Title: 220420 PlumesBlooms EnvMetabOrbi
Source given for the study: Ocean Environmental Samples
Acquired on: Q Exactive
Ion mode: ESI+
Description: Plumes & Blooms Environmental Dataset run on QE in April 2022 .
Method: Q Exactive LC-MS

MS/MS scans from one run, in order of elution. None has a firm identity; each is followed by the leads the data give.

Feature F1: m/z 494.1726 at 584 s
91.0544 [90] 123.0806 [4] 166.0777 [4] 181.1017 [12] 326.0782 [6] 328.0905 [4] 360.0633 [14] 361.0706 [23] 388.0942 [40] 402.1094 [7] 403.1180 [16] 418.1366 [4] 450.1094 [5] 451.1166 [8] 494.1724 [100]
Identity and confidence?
Ranked ion formulas (unconfirmed): C24H29N3NaO5S+ 0.10. By mass alone: 91.0544 C7H7+. Often a marker: 91.0544 (benzyl or tropylium); isomers are possible.

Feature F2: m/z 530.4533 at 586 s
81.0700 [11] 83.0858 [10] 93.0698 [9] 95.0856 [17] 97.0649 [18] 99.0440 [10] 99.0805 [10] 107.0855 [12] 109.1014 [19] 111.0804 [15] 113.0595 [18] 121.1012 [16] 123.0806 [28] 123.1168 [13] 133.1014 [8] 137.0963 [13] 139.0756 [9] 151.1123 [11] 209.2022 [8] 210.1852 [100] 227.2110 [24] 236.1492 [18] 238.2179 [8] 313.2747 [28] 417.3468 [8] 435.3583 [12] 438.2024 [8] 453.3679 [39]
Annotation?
Ranked ion formulas (unconfirmed): C29H60N3O5+ 0.11. By mass alone: 151.1123 C10H15O+, 139.0756 C8H11O2+, 137.0963 C9H13O+, 133.1014 C10H13+, 123.1168 C9H15+, 113.0595 C6H9O2+, 111.0804 C7H11O+, 109.1014 C8H13+, 107.0855 C8H11+, 99.0805 C6H11O+, 99.0440 C5H7O2+, 97.0649 C6H9O+, 95.0856 C7H11+, 93.0698 C7H9+, 83.0858 C6H11+, 81.0700 C6H9+.

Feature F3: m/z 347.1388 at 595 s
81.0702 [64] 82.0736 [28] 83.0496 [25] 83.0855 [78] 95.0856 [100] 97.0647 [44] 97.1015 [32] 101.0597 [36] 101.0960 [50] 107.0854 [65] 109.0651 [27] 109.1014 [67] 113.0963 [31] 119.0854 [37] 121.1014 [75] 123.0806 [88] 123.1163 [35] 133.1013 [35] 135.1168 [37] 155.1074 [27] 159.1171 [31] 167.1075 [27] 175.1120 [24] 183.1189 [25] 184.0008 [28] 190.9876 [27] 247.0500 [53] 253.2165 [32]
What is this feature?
Ranked ion formulas (unconfirmed): C12H29O7P2+ 0.47; C21H19N2O3+ 0.26. By mass alone: 159.1171 C12H15+, 135.1168 C10H15+, 133.1013 C10H13+, 119.0854 C9H11+, 113.0963 C7H13O+, 109.1014 C8H13+, 109.0651 C7H9O+, 107.0854 C8H11+, 101.0960 C6H13O+, 101.0597 C5H9O2+, 97.1015 C7H13+, 97.0647 C6H9O+, 95.0856 C7H11+, 83.0855 C6H11+, 83.0496 C5H7O+, 81.0702 C6H9+.

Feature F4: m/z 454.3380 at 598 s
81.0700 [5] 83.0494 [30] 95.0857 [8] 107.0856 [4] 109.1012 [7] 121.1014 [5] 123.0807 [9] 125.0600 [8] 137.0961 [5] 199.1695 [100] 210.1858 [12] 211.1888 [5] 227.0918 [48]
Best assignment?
Ion formula probably C22H48NO8+. This spectrum alone may not be enough to confirm it. (p = 0.65).
Peak formulas, by exact mass: m/z 81.0700 C6H9+ | m/z 83.0494 C5H7O+ | m/z 95.0857 C7H11+ | m/z 107.0856 C8H11+ | m/z 109.1012 C8H13+ | m/z 125.0600 C7H9O2+ | m/z 137.0961 C9H13O+ | m/z 199.1695 C12H23O2+ | m/z 210.1858 C13H24NO+ | m/z 227.0918 C11H15O5+

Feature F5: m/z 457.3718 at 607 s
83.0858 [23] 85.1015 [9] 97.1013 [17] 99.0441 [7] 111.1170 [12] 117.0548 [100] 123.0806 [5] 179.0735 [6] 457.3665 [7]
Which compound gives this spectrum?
Ranked ion formulas (unconfirmed): C27H53O3S+ 0.35. By mass alone: 117.0548 C5H9O3+, 111.1170 C8H15+, 99.0441 C5H7O2+, 97.1013 C7H13+, 85.1015 C6H13+, 83.0858 C6H11+.

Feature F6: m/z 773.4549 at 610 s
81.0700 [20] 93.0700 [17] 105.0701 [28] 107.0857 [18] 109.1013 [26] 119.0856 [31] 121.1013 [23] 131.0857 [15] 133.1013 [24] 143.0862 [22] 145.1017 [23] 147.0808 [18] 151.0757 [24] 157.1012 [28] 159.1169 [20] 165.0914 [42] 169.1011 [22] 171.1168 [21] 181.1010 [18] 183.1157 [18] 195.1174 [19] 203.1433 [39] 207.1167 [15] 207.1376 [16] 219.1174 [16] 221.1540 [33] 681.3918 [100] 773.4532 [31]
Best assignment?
By mass alone: 171.1168 C13H15+, 169.1011 C13H13+, 165.0914 C10H13O2+, 159.1169 C12H15+, 157.1012 C12H13+, 151.0757 C9H11O2+, 145.1017 C11H13+, 143.0862 C11H11+, 133.1013 C10H13+, 131.0857 C10H11+, 119.0856 C9H11+, 109.1013 C8H13+, 107.0857 C8H11+, 105.0701 C8H9+, 93.0700 C7H9+, 81.0700 C6H9+.

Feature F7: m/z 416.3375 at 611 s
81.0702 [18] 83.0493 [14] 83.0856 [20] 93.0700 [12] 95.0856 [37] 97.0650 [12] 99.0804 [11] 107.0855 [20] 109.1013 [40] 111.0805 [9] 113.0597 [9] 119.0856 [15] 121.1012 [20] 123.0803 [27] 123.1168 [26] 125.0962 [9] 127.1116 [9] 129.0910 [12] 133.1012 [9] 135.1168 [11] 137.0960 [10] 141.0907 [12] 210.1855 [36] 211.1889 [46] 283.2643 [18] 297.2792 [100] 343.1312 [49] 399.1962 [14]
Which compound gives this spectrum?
Ion formula probably C23H46NO5+. (p = 0.50).
Peak formulas, by exact mass: m/z 81.0702 C6H9+ | m/z 83.0493 C5H7O+ | m/z 83.0856 C6H11+ | m/z 93.0700 C7H9+ | m/z 95.0856 C7H11+ | m/z 97.0650 C6H9O+ | m/z 99.0804 C6H11O+ | m/z 107.0855 C8H11+ | m/z 109.1013 C8H13+ | m/z 111.0805 C7H11O+ | m/z 113.0597 C6H9O2+ | m/z 119.0856 C9H11+ | m/z 123.1168 C9H15+ | m/z 125.0962 C8H13O+ | m/z 127.1116 C8H15O+ | m/z 129.0910 C7H13O2+ | m/z 133.1012 C10H13+ | m/z 135.1168 C10H15+ | m/z 137.0960 C9H13O+ | m/z 141.0907 C8H13O2+ | m/z 210.1855 C13H24NO+ | m/z 283.2643 C18H35O2+ (loss of C5H11NO3) | m/z 297.2792 C19H37O2+ (loss of C4H9NO3)

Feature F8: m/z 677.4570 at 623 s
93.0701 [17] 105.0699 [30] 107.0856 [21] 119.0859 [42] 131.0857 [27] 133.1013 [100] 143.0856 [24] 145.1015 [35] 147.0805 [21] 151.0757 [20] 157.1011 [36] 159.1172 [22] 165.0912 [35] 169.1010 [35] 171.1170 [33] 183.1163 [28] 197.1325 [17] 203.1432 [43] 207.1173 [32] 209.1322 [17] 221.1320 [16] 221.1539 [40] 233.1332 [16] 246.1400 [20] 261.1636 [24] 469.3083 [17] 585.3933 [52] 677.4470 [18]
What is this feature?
Ranked ion formulas (unconfirmed): C46H61O4+ 0.60. If right, neutral C46H60O4, [M+H]+. Assuming C46H61O4+: peaks explained: 585.3933 C39H53O4+, 261.1636 C20H21+, 233.1332 C18H17+, 221.1539 C14H21O2+, 221.1320 C17H17+, 209.1322 C16H17+, 207.1173 C16H15+, 203.1432 C14H19O+, 197.1325 C15H17+, 183.1163 C14H15+, 171.1170 C13H15+, 169.1010 C13H13+, 165.0912 C10H13O2+, 159.1172 C12H15+, 157.1011 C12H13+, 151.0757 C9H11O2+, 147.0805 C10H11O+, 145.1015 C11H13+, 143.0856 C11H11+, 133.1013 C10H13+, 131.0857 C10H11+, 119.0859 C9H11+, 107.0856 C8H11+, 105.0699 C8H9+, 93.0701 C7H9+.

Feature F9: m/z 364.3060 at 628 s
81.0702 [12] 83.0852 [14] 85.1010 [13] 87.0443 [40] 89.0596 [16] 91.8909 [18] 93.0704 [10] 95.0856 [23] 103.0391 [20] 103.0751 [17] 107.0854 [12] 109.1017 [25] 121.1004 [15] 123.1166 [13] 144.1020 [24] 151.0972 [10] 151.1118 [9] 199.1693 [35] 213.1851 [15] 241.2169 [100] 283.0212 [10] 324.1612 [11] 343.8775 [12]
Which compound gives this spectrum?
Ion formula probably C19H42NO5+. This spectrum alone may not be enough to confirm it. (p = 0.67).
Peak formulas, by exact mass: m/z 81.0702 C6H9+ | m/z 83.0852 C6H11+ | m/z 85.1010 C6H13+ | m/z 87.0443 C4H7O2+ | m/z 93.0704 C7H9+ | m/z 95.0856 C7H11+ | m/z 103.0391 C4H7O3+ | m/z 103.0751 C5H11O2+ | m/z 107.0854 C8H11+ | m/z 109.1017 C8H13+ | m/z 123.1166 C9H15+ | m/z 151.0972 C6H15O4+ | m/z 151.1118 C10H15O+ | m/z 199.1693 C12H23O2+ (loss of C7H19NO3)

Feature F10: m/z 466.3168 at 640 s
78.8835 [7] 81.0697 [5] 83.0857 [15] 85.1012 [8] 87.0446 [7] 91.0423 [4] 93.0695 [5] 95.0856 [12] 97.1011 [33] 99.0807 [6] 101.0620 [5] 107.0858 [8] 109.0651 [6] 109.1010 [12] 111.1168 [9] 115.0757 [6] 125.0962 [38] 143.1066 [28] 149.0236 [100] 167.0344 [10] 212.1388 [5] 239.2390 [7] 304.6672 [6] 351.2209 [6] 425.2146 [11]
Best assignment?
Ion C26H44NO6+, likely [M+NH4]+ of C26H40O6; structure open. (p = 0.86).
Ranked candidates for C26H40O6 [M+NH4]+: 4-(17-carboxyheptadecoxycarbonyl)benzoic acid, O=C(O)CCCCCCCCCCCCCCCCCOC(=O)c1ccc(C(=O)O)cc1: 0.05 | 2-(17-carboxyheptadecan-7-yloxycarbonyl)benzoic acid, CCCCCCC(CCCCCCCCCCC(=O)O)OC(=O)c1ccccc1C(=O)O: 0.05 | other: 0.90
Peak formulas, by exact mass: m/z 81.0697 C6H9+ | m/z 83.0857 C6H11+ | m/z 85.1012 C6H13+ | m/z 87.0446 C4H7O2+ | m/z 93.0695 C7H9+ | m/z 95.0856 C7H11+ | m/z 97.1011 C7H13+ | m/z 99.0807 C6H11O+ | m/z 107.0858 C8H11+ | m/z 109.0651 C7H9O+ | m/z 109.1010 C8H13+ | m/z 111.1168 C8H15+ | m/z 115.0757 C6H11O2+ | m/z 125.0962 C8H13O+ | m/z 143.1066 C8H15O2+ | m/z 149.0236 C8H5O3+ | m/z 167.0344 C8H7O4+

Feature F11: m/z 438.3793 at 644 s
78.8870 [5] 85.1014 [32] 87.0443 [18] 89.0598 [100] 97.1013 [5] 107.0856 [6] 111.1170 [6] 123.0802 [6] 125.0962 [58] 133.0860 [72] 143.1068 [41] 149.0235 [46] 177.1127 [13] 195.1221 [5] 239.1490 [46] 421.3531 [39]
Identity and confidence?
Ion C23H52NO6+, likely [M+NH4]+ of C23H48O6; structure open. Class: Organooxygen compounds. (p = 0.79).
Ranked candidates for C23H48O6 [M+NH4]+: 2-[2-[2-[2-(2-tridecoxyethoxy)ethoxy]ethoxy]ethoxy]ethanol, CCCCCCCCCCCCCOCCOCCOCCOCCOCCO: 0.37 | CCCCCCCCC(CCCC)OCCOCCOCCOCCOCCO: 0.04 | other: 0.59
Peak formulas, by exact mass: m/z 85.1014 C6H13+ | m/z 87.0443 C4H7O2+ | m/z 97.1013 C7H13+ | m/z 107.0856 C8H11+ | m/z 111.1170 C8H15+ | m/z 125.0962 C8H13O+ | m/z 143.1068 C8H15O2+ | m/z 195.1221 C8H19O5+ | m/z 239.1490 C10H23O6+ (loss of C13H29N) | m/z 421.3531 C23H49O6+ (loss of NH3)

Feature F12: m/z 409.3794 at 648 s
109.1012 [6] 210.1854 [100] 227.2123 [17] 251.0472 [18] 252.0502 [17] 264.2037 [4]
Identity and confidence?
Ion formula probably C25H49N2O2+. (p = 0.81).
Peak formulas, by exact mass: m/z 109.1012 C8H13+ | m/z 210.1854 C13H24NO+ (loss of C12H25NO) | m/z 227.2123 C13H27N2O+ (loss of C12H22O)
